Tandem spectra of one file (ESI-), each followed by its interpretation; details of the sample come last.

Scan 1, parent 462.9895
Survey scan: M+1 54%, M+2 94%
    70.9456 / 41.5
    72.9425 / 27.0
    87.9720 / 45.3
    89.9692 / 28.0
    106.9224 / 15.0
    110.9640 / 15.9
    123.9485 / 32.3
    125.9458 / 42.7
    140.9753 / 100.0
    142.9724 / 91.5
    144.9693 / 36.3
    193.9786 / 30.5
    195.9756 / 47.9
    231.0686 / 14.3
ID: Reads as inorganic or metal-containing ion. RT = 2.3 min Energy setting: 35.

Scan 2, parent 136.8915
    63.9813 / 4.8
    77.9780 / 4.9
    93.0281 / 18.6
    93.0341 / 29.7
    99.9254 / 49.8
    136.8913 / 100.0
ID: Reads as inorganic or metal-containing ion. A better scan would help confirm this. RT = 2.3 min Energy setting: 35.

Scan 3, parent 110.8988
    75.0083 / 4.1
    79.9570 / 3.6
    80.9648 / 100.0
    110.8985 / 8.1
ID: Reads as inorganic or metal-containing ion. RT = 2.3 min Energy setting: 35.

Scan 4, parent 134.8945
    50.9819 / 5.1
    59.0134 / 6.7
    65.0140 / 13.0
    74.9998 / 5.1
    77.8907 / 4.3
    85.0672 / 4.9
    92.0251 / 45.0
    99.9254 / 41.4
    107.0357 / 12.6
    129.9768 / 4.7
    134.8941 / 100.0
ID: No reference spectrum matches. No formula scored well. RT = 2.3 min Energy setting: 35.

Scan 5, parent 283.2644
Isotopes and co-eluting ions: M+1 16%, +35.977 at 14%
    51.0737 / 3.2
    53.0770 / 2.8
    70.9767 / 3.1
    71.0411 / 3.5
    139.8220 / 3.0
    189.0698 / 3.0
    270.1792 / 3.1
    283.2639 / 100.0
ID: Tentative composition C18H35O2-. RT = 2.3 min Energy setting: 35.

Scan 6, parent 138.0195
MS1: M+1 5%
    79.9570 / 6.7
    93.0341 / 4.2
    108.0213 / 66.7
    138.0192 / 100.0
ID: Likely formula C6H5NO3 ([M-H]-, ion C6H4NO3-). RT = 2.3 min Energy setting: 35.

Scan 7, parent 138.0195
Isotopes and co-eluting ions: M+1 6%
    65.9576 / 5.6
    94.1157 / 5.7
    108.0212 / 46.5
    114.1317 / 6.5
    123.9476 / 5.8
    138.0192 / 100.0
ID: Likely formula C6H5NO3 ([M-H]-, ion C6H4NO3-). RT = 2.3 min Energy setting: 35.

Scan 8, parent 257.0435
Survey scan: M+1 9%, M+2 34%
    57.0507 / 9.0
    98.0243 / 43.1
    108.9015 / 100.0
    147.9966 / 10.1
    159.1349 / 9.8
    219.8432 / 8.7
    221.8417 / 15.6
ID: Reads as inorganic or metal-containing ion. RT = 2.4 min Energy setting: 35.

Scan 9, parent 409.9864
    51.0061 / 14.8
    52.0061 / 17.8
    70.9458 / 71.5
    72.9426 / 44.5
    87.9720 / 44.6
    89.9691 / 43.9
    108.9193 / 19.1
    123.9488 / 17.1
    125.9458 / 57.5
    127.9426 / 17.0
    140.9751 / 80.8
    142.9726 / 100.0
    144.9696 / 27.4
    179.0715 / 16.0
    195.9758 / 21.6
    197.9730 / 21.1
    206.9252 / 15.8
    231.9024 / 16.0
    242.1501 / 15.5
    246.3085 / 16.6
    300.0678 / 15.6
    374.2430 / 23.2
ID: Reads as inorganic or metal-containing ion. The spectrum may be mixed. RT = 2.3 min Energy setting: 35.

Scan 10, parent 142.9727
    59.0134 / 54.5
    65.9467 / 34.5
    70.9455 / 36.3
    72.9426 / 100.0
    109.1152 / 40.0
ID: Reads as inorganic or metal-containing ion. The spectrum may be mixed. RT = 2.3 min Energy setting: 35.

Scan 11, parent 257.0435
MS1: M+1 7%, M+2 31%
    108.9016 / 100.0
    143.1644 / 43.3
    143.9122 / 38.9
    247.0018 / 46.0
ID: Reads as inorganic or metal-containing ion. A better scan would help confirm this. RT = 2.3 min Energy setting: 35.

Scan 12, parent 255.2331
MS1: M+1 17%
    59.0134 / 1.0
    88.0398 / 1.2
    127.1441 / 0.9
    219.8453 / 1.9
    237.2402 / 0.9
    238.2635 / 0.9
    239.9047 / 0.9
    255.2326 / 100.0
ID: Composition C16H31O2-; not identified further. A better scan would help confirm this. RT = 2.4 min Energy setting: 35.

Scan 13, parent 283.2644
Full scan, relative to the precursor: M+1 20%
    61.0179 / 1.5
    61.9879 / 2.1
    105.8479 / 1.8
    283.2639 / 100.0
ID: Tentative composition C18H35O2-. RT = 2.3 min Energy setting: 35.

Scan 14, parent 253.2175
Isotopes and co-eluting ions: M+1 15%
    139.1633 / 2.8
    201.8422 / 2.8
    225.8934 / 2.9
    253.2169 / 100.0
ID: Tentative composition C16H29O2-. Possibly formed in the source. RT = 2.3 min Energy setting: 35.

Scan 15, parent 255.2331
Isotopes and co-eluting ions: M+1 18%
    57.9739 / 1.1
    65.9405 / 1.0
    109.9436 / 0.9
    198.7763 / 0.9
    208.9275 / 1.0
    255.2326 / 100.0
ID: Tentative composition C16H31O2-. RT = 2.3 min Energy setting: 35.

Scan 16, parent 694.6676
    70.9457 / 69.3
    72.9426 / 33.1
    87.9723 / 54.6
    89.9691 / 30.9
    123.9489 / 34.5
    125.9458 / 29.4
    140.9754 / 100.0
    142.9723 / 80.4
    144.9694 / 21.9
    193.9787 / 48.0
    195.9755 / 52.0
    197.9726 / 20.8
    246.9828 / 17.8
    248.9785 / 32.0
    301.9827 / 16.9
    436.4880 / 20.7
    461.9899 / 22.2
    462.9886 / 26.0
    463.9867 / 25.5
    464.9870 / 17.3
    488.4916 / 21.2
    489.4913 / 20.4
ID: Reads as inorganic or metal-containing ion. The spectrum may be mixed. RT = 2.3 min Energy setting: 35.

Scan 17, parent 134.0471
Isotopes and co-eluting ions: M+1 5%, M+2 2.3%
    52.0012 / 4.2
    52.0498 / 4.2
    71.0133 / 6.8
    92.0249 / 19.2 <C4H2N3- (loss of CH2N2)>
    99.9252 / 10.8
    107.0359 / 43.0 <C4H3N4- (loss of HCN)>
    107.0615 / 4.5
    134.0467 / 100.0 <C5H4N5- precursor>
ID: Likely formula C5H5N5 ([M-H]-, ion C5H4N5-). A better scan would help confirm this. RT = 2.3 min Energy setting: 35.
Possible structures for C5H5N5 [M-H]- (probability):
Adenine, Nc1nc[nH]c2ncnc1-2 (38%)
2-Aminopurine, Nc1ncc2[nH]cnc2n1 (5%)
none of these (57%)

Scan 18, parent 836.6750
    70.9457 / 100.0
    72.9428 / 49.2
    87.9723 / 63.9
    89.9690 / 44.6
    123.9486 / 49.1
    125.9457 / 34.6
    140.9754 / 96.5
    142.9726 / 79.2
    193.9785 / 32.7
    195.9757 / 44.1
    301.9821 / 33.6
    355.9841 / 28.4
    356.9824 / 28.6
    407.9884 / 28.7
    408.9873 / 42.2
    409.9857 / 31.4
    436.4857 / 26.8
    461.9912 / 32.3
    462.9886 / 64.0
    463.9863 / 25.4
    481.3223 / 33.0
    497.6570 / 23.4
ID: Reads as multiply charged ion. This ion alone may not settle the call. The spectrum may be mixed. RT = 2.3 min Energy setting: 35.

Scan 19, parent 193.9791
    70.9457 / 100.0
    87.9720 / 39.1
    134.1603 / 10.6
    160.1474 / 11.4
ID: Reads as inorganic or metal-containing ion. RT = 2.3 min Energy setting: 35.

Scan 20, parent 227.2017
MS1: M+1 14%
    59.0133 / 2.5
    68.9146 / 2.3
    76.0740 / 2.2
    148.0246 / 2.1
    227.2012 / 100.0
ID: Likely formula C14H28O2 ([M-H]-, ion C14H27O2-). RT = 2.3 min Energy setting: 35.

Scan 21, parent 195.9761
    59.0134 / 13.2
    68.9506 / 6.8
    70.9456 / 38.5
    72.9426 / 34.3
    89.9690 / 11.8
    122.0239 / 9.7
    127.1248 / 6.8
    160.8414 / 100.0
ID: Reads as inorganic or metal-containing ion. A better scan would help confirm this. RT = 2.4 min Energy setting: 35.

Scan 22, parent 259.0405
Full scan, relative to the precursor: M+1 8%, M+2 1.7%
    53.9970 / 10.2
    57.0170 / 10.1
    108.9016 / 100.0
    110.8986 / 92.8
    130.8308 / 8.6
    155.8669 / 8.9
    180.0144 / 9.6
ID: Reads as inorganic or metal-containing ion. RT = 2.4 min Energy setting: 35.

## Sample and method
Sample origin: Vibrio cholerae
Mass spectrometer: Thermo Fusion Orbitrap
Material: bacterial cells
Strain: N16961 background
Method: hilic neg
Sample: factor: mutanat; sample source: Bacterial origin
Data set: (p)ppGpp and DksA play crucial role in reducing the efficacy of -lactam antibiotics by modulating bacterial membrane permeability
